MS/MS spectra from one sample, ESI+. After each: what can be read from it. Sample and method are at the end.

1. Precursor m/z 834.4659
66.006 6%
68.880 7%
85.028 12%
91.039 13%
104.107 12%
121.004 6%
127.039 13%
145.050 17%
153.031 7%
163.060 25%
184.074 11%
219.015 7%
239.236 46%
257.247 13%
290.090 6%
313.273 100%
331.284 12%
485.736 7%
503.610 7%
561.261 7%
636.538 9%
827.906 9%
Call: Small ions: 163.060 C6H11O5+, 145.050 C6H9O4+, 127.039 C6H7O3+, 104.107 C5H14NO+, 91.039 C3H7O3+, 85.028 C4H5O2+. Formula: undetermined. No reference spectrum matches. RT = 1033 s

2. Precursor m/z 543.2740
81.069 2%
83.085 2%
95.085 2%
97.101 3%
109.101 2%
111.116 3%
123.117 2%
126.022 57% = C2H8NO3S+
135.116 2%
137.132 3%
149.132 2%
151.148 2%
163.147 2%
177.163 2%
247.241 12% = C18H31+
264.125 2%
265.252 29% = C18H33O+
278.141 2%
372.256 9% = C20H38NO3S+ (loss of C3H9NO5S)
390.266 100% = C20H40NO4S+ (loss of C3H7NO4S)
400.250 5% = C21H38NO4S+ (loss of C2H9NO4S)
418.262 2%
Call: C23H47N2O8S2+; most likely C23H46N2O8S2 as [M+H]+. No structure assigned. RT = 1023 s

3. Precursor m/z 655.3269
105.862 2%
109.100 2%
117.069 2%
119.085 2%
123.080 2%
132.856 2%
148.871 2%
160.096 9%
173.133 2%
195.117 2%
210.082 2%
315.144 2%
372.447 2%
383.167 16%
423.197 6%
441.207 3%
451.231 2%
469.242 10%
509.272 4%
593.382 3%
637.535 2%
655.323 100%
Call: Neutral losses: C6H10O4 to 509.272. Small ions: 160.096 C7H14NO3+, 123.080 C8H11O+, 119.085 C9H11+. Formula: undetermined. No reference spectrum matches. RT = 1019 s

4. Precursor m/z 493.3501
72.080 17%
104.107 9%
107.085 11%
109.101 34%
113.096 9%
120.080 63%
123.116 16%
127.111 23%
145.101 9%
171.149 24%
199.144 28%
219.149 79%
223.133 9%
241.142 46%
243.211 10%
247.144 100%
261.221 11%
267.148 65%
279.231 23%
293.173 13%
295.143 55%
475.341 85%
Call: Neutral losses: H2O to 475.341. Small ions: 171.149 C9H19N2O+, 145.101 C11H13+, 127.111 C8H15O+, 123.116 C9H15+, 120.080 C8H10N+, 113.096 C7H13O+, 109.101 C8H13+, 107.085 C8H11+, 104.107 C5H14NO+, 72.080 C4H10N+. Ranked ion formulas (unconfirmed): C30H45N4O2+, score 0.13. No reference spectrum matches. RT = 1025 s

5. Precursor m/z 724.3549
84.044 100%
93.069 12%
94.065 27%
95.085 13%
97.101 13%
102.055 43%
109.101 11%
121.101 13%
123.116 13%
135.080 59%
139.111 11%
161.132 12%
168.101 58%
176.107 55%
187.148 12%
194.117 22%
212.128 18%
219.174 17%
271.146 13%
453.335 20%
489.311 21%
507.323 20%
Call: Ranked ion formulas (unconfirmed): C33H60NO12P2+, score 0.83; C42H50N3O8+, score 0.10. If right, neutral C33H59NO12P2, [M+H]+. If C33H60NO12P2+: main product ions: 507.323 C29H48O5P+, 453.335 C30H45O3+, 219.174 C15H23O+, 212.128 C11H18NO3+, 194.117 C11H16NO2+, 187.148 C14H19+, 176.107 C11H14NO+, 168.101 C9H14NO2+, 161.132 C12H17+, 139.111 C9H15O+, 135.080 C9H11O+, 123.116 C9H15+, 121.101 C9H13+, 109.101 C8H13+, 102.055 C4H8NO2+, 97.101 C7H13+, 95.085 C7H11+, 94.065 C6H8N+, 93.069 C7H9+, 84.044 C4H6NO+. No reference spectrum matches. RT = 1013 s

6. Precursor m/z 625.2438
104.107 2%
184.073 3%
195.062 11% = C8H12NaO4+
211.094 6% = C9H16NaO4+
227.127 1%
281.099 61% = C12H18NaO6+
329.201 2%
367.135 100% = C16H24NaO8+
368.139 2%
437.213 16% = C21H34NaO8+ (loss of C7H8O6)
453.172 49% = C20H30NaO10+ (loss of C8H12O4)
454.174 2%
539.208 28% = C24H36NaO12+ (loss of C4H6O2)
625.242 74% = precursor
Call: Tentatively CC1CC(=O)OC(C)CC(=O)OC(C)CC(=O)OC(C)CC(=O)OC(C)CC(=O)OC(C)CC(=O)OC(C)CC(=O)O1 (C28H42O14, [M+Na]+). Class: Carboxylic acids and derivatives. RT = 1055 s.
Possible structures for C28H42O14 [M+Na]+ (probability): CC1CC(=O)OC(C)CC(=O)OC(C)CC(=O)OC(C)CC(=O)OC(C)CC(=O)OC(C)CC(=O)OC(C)CC(=O)O1 (57%); CCC1OC(=O)C(CC)OC(=O)C(CC)OC(=O)C(CC)OC(=O)C(CC)OC(=O)C(CC)OC(=O)C(CC)OC1=O (6%); none of these (37%)

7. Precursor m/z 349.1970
107.086 2% = C8H11+
109.101 2% = C8H13+
121.101 3% = C9H13+
123.080 2% = C8H11O+
133.101 2% = C10H13+
135.080 3% = C9H11O+
147.117 3% = C11H15+
149.023 4% = C8H5O3+
149.096 2% = C10H13O+
153.091 2% = C9H13O2+ (loss of C9H17NaO3)
159.117 3% = C12H15+ (loss of C6H15NaO5)
161.096 3% = C11H13O+ (loss of C7H17NaO4)
199.168 4% = C12H23O2+ (loss of C6H7NaO3)
257.154 3%
257.191 3%
289.180 3%
289.217 2%
313.181 3%
317.211 4%
331.195 2%
331.226 2%
349.198 100% = precursor
Call: Ion formula probably C18H30NaO5+. RT = 1036 s

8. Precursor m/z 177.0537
107.085 1%
117.069 1%
121.101 2%
131.085 2%
135.080 2%
135.117 1%
149.023 100% = C8H5O3+ (loss of C2H4)
149.096 3%
153.937 3%
159.080 2%
159.117 1%
167.033 3%
171.947 1%
Call: Ion formula probably C10H9O3+. RT = 1030 s.
Possible structures for C10H10O4 [M+H-H2O]+ (probability): Monoethyl phthalate, CCOC(=O)c1ccccc1C(=O)O (12%); none of these (88%)

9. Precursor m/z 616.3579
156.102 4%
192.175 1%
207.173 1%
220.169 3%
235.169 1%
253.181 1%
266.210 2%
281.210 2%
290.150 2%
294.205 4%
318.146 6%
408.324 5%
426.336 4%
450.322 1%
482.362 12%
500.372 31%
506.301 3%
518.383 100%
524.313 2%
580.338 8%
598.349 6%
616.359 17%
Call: Neutral losses: H3PO4 to 518.383. Ranked ion formulas (unconfirmed): C33H55KNO7+, score 0.33. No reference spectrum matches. RT = 1044 s

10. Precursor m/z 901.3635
195.062 15% = C8H12NaO4+
213.074 4% = C8H14NaO5+
263.997 2%
281.099 76% = C12H18NaO6+
299.109 19% = C12H20NaO7+
352.013 2%
367.135 100% = C16H24NaO8+
385.146 30% = C16H26NaO9+
453.172 78% = C20H30NaO10+
471.182 35% = C20H32NaO11+
492.201 2%
539.209 58% = C24H36NaO12+
557.219 28% = C24H38NaO13+
586.387 2%
625.243 21%
643.255 13% = C28H44NaO15+
711.286 7%
729.288 4%
762.203 2%
797.318 3%
833.216 2%
901.354 12%
Call: [M+Na]+ of C40H62O21, probably CC(O)CC(=O)OC(C)CC(=O)OC(C)CC(=O)OC(C)CC(=O)OC(C)CC(=O)OC(C)CC(=O)OC(C)CC(=O)OC(C)CC(=O)OC(C)CC(=O)OC(C)CC(=O)O. Class: Carboxylic acids and derivatives. RT = 1042 s.
Possible structures for C40H62O21 [M+Na]+ (probability): CC(O)CC(=O)OC(C)CC(=O)OC(C)CC(=O)OC(C)CC(=O)OC(C)CC(=O)OC(C)CC(=O)OC(C)CC(=O)OC(C)CC(=O)OC(C)CC(=O)OC(C)CC(=O)O (76%); none of these (24%)

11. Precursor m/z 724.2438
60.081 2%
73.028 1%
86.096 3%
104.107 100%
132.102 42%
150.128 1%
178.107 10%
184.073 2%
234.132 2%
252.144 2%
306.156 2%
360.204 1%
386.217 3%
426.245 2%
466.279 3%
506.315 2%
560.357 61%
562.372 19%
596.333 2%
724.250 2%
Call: Small ions: 132.102 C6H14NO2+, 104.107 C5H14NO+. Formula: undetermined. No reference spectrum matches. RT = 1036 s

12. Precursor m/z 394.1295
207.090 1% = C14H11N2+ (loss of C8H10ClNO2)
258.054 2%
284.069 1%
302.082 4%
312.114 1%
313.122 1%
317.092 2%
340.143 5% = C22H18N3O+ (loss of H3ClO)
341.153 1%
348.090 1%
349.096 1%
358.154 26% = C22H20N3O2+ (loss of HCl)
359.162 14% = C22H21N3O2+•
376.120 20% = C22H19ClN3O+ (loss of H2O)
394.131 100% = precursor
Call: C22H21ClN3O2+; most likely C22H20ClN3O2 as [M+H]+. No structure assigned. RT = 1005 s

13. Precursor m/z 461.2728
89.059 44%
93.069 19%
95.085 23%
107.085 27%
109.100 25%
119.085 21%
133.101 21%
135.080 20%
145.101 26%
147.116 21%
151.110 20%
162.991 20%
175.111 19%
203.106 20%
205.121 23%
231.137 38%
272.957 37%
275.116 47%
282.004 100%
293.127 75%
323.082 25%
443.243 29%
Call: Ion formula probably C23H41O9+. The call may need more than this one scan. RT = 1007 s

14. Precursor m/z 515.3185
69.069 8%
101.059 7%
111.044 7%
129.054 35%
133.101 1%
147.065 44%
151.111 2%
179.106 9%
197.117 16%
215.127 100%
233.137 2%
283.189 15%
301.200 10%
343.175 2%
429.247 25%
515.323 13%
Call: Ranked ion formulas (unconfirmed): C27H47O9+, score 0.80. If right, neutral C27H46O9, [M+H]+. If C27H47O9+: fragments: 429.247 C22H37O8+, 301.200 C16H29O5+, 283.189 C16H27O4+, 215.127 C11H19O4+, 197.117 C11H17O3+, 179.106 C11H15O2+, 147.065 C6H11O4+, 129.054 C6H9O3+, 111.044 C6H7O2+, 101.059 C5H9O2+, 69.069 C5H9+. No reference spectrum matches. RT = 1016 s

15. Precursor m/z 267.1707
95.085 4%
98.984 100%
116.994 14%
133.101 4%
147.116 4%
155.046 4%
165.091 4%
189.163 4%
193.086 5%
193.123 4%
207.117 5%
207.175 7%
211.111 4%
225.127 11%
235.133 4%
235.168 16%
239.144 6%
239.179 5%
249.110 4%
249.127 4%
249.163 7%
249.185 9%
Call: Ranked ion formulas (unconfirmed): C12H28O4P+, score 0.37. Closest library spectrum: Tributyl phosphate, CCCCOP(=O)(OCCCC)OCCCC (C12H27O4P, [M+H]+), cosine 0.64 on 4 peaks; too weak to name it. RT = 1061 s

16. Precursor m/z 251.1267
57.070 3%
95.085 3%
121.101 4%
133.101 3%
135.116 3%
149.023 100% = C8H5O3+ (loss of C6H14O)
167.106 4%
173.132 3%
177.054 17% = C10H9O3+ (loss of C4H10O)
177.090 3%
177.128 3%
191.143 16%
193.051 3%
195.103 5%
195.116 3%
195.137 8% = C12H19O2+ (loss of C2O2)
205.158 3%
209.132 4%
223.147 3%
233.115 4%
233.153 21%
233.187 3%
Call: C14H19O4+; most likely C14H18O4 as [M+H]+. No structure assigned. Class: Benzene and substituted derivatives. RT = 1027 s.
Possible structures for C14H18O4 [M+H]+ (probability): 2-O-butyl 1-O-ethyl benzene-1,2-dicarboxylate, CCCCOC(=O)c1ccccc1C(=O)OCC (30%); 1-O-ethyl 2-O-(2-methylpropyl) benzene-1,2-dicarboxylate, CCOC(=O)c1ccccc1C(=O)OCC(C)C (4%); none of these (66%)

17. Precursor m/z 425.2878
107.085 43% = C8H11+
109.101 68% = C8H13+
123.080 37% = C8H11O+
123.116 46% = C9H15+
131.085 35% = C10H11+
133.100 39% = C10H13+
135.116 34% = C10H15+
137.095 37% = C9H13O+
145.101 45% = C11H13+
149.095 37% = C10H13O+
149.132 38% = C11H17+
151.111 48% = C10H15O+
157.100 40% = C12H13+
163.148 36% = C12H19+
205.122 36% = C13H17O2+
217.121 36%
267.174 37%
297.165 100%
345.202 35%
379.259 39%
407.252 70%
407.293 84%
Call: Ion formula probably C24H41O6+. RT = 1069 s.
Possible structures for C24H40O6 [M+H]+ (probability): muqubilone, CC(=O)CCCC(C)(C)C(=O)CCC(C)=CCCC1(C)CCC(C(C)C(=O)O)OO1 (10%); none of these (90%)

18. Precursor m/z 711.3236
95.049 1%
107.049 3%
130.050 2%
133.064 2%
135.080 72% = C9H11O+
145.102 1%
147.080 2%
156.065 3%
161.095 3%
173.096 13% = C12H13O+
184.073 1%
234.112 100% = C13H16NO3+
246.112 3%
250.107 8% = C13H16NO4+
267.137 2%
290.138 17% = C16H20NO4+
344.149 1%
384.180 22% = C22H26NO5+
483.211 16% = C26H31N2O7+
Call: Ion formula probably C41H47N2O9+. RT = 1031 s

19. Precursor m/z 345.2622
81.070 13% = C6H9+
85.101 37% = C6H13+
95.085 24% = C7H11+
107.085 11% = C8H11+
109.101 10% = C8H13+
113.096 79% = C7H13O+
121.101 31% = C9H13+
139.111 42% = C9H15O+
147.117 23% = C11H15+ (loss of C8H22O5)
149.096 30% = C10H13O+ (loss of C9H24O4)
165.127 23% = C11H17O+ (loss of C8H20O4)
167.107 21% = C10H15O2+ (loss of C9H22O3)
183.138 14% = C11H19O2+ (loss of C8H18O3)
185.117 33% = C10H17O3+ (loss of C9H20O2)
193.122 25%
217.143 15% = C11H21O4+ (loss of C8H16O)
259.205 17% = C18H27O+ (loss of CH10O4)
277.216 100% = C18H29O2+ (loss of CH8O3)
285.184 12%
295.226 52% = C18H31O3+ (loss of CH6O2)
309.242 38% = C19H33O3+ (loss of 2 H2O)
327.197 12%
Call: A weak lead: FA 18:1;O3 methyl ester, C19H36O5, [M+H]+. RT = 1049 s

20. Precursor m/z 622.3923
121.065 1%
151.111 1%
156.102 5% = C8H14NO2+
184.072 3%
193.240 1%
194.153 1%
416.183 1%
426.333 6%
444.346 9% = C28H46NO3+ (loss of C6H10O6)
482.361 2% = C31H48NO3+ (loss of C3H8O6)
486.087 1%
486.357 3% = C30H48NO4+ (loss of C4H8O5)
500.374 14% = C31H50NO4+ (loss of C3H6O5)
504.364 3%
506.338 8% = C33H46O4+•
518.383 39% = C31H52NO5+ (loss of C3H4O4)
524.349 6% = C33H48O5+•
536.390 3%
560.393 6% = C33H54NO6+ (loss of CH2O3)
578.404 45% = C33H56NO7+ (loss of CO2)
604.386 2%
622.395 100% = precursor
Call: Ion formula probably C34H56NO9+. RT = 1041 s

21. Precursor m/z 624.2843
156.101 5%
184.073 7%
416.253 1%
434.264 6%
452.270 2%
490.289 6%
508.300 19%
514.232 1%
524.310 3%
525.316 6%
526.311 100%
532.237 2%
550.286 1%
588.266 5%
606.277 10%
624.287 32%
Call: Neutral losses: H3PO4 to 526.311. Small ions: 156.101 C8H14NO2+. Formula: undetermined. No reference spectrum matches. RT = 1068 s

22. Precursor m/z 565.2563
104.107 24% = C5H14NO+
105.110 7%
106.111 2%
132.102 7% = C6H14NO2+
133.105 2%
148.004 43% = C2H7NNaO3S+
184.072 1%
286.249 2%
314.243 1%
332.255 62% = C19H35NNaO2+
357.203 3%
376.282 3%
394.238 1%
412.248 100% = C20H39NNaO4S+ (loss of C3H7NO4S)
439.258 9% = C21H40N2NaO4S+ (loss of C2H6O4S)
440.243 22% = C21H39NNaO5S+ (loss of C2H7NO3S)
Call: C23H46N2NaO8S2+; most likely C23H46N2O8S2 as [M+Na]+. No structure assigned. This ion alone may not settle the call. RT = 1026 s

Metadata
Source given for the study: environmental samples
Instrument: LTQ Orbitrap Elite
Sample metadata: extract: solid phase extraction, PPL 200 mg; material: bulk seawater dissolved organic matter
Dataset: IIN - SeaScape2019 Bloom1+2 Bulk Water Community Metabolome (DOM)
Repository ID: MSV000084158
